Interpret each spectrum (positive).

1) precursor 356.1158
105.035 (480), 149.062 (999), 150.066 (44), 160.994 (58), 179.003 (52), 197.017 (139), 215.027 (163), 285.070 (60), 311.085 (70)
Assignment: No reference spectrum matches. Ranked ion formulas (unconfirmed): C18H19N3O3P+ (94% of fragment height). Retention time: 6.1 min.

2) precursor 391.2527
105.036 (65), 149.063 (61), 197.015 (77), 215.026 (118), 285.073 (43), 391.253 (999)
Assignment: Best ion formula, uncertain: C23H35O5+. A better scan would help confirm this. Retention time: 6.4 min.

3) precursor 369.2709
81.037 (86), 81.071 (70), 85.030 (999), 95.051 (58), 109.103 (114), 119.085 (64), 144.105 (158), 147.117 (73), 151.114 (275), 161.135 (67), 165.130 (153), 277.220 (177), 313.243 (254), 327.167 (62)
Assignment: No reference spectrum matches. Formula: undetermined. Small ions: 109.103 C8H13+, 95.051 C6H7O+, 85.030 C4H5O2+, 81.071 C6H9+. Retention time: 6.4 min.

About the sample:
Source: Homo sapiens
Instrument: maXis
Preparation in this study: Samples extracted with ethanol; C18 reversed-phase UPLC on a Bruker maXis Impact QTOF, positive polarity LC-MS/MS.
Material: feces
Method: C18 RP-UPLC maXis Impact positive mode
Clinical group: healthy late preterm infant
